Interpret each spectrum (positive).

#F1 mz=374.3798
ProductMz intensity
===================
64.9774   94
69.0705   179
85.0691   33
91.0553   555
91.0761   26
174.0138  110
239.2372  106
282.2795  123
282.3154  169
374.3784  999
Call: Tentative composition C26H48N+. RT = 815 s

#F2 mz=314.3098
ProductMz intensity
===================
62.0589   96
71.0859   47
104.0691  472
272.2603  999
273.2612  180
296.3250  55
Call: Tentative composition C19H40NO2+. This scan alone may not settle the call. RT = 819 s

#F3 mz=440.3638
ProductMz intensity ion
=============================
71.0864   197       C5H11+
85.1008   102       C6H13+
89.0604   999       C4H9O2+
100.1102  61
133.0869  202
151.0962  47        C6H15O4+
177.1140  126       C11H15NO+•
265.1707  49
283.1744  733       C12H27O7+ (C10H23N lost)
284.1777  73
423.3313  612       C22H47O7+ (NH3 lost)
424.3372  64
440.3586  123       precursor
Call: Tentatively CCCCCCCCCCOCCOCCOCCOCCOCCOCCO or a related isomer (C22H46O7, [M+NH4]+). Estimated probability 0.51. RT = 811 s.
Possible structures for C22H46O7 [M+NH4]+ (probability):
CCCCCCCCCCOCCOCCOCCOCCOCCOCCO, p=42%
CCCCCCCCC(C)OCCOCCOCCOCCOCCOCCO (in silico), p=5%
CCCCCC(CCC)COCCOCCOCCOCCOCCOCCO, p=5%
none of these, p=48%

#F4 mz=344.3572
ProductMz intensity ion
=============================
82.9434   41
88.0758   107       C4H10NO+
258.2796  212       C16H36NO+ (C5H10O lost)
284.2952  142       C18H38NO+ (C3H8O lost)
287.0415  32
327.2013  93
344.3532  999       precursor
Call: Tentative composition C21H46NO2+. Estimated probability 0.71. RT = 818 s

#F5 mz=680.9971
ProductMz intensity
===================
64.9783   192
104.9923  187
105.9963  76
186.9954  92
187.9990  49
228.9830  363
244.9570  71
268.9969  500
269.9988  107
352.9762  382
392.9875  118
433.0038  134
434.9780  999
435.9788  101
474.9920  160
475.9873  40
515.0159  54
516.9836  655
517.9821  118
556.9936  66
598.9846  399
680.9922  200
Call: Reads as inorganic or metal-containing ion. This scan alone may not settle the call. Estimated probability 0.78. RT = 838 s

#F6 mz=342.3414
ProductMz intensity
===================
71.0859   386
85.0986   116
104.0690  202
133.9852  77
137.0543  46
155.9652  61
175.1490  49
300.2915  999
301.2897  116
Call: Tentative composition C21H44NO2+. This scan alone may not settle the call. RT = 814 s

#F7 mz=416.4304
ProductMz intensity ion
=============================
91.0534   194       C7H7+
324.3630  392       C22H46N+ (C7H8 lost)
325.3670  28
416.4253  999       precursor
Call: Tentatively benzyl-icosyl-dimethylazanium, CCCCCCCCCCCCCCCCCCCC[N+](C)(C)Cc1ccccc1 or a related isomer (C29H54N, [M]+). Estimated probability 0.51. RT = 820 s.
Possible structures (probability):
benzyl-icosyl-dimethylazanium, CCCCCCCCCCCCCCCCCCCC[N+](C)(C)Cc1ccccc1 as [M]+, p=41%
N-benzyldocosan-1-amine, CCCCCCCCCCCCCCCCCCCCCCNCc1ccccc1 as [M+H]+, p=5%
none of these, p=54%

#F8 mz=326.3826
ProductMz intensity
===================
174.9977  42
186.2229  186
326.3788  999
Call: Tentative composition C22H48N+. This scan alone may not settle the call. RT = 813 s

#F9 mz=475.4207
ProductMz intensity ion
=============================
71.0858   211       C5H11+
85.1004   245       C6H13+
89.0610   150
101.0594  130       C5H9O2+
107.0488  999       C7H7O+
134.0883  206
149.0583  344
163.1131  294
315.1769  59
414.8304  117
425.4121  135
Call: Tentatively octadecyl 3-(3-tert-butyl-4-hydroxyphenyl)propanoate, CCCCCCCCCCCCCCCCCCOC(=O)CCc1ccc(O)c(C(C)(C)C)c1 or a related isomer (C31H54O3, [M+H]+). Likely class: Fatty Acyls. This scan alone may not settle the call. Estimated probability 0.66. RT = 801 s.
Possible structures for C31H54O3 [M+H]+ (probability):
octadecyl 3-(3-tert-butyl-4-hydroxyphenyl)propanoate, CCCCCCCCCCCCCCCCCCOC(=O)CCc1ccc(O)c(C(C)(C)C)c1, p=66%
tetradecyl 3-(3,5-ditert-butyl-4-hydroxyphenyl)propanoate, CCCCCCCCCCCCCCOC(=O)CCc1cc(C(C)(C)C)c(O)c(C(C)(C)C)c1, p=4%
none of these, p=30%

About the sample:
Mass spectrometer: 6560 Q-TOF LC/MS
Study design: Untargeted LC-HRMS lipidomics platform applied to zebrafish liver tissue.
Run type: pooled QC
Dataset: Lipidomics of zebrafish liver tissues
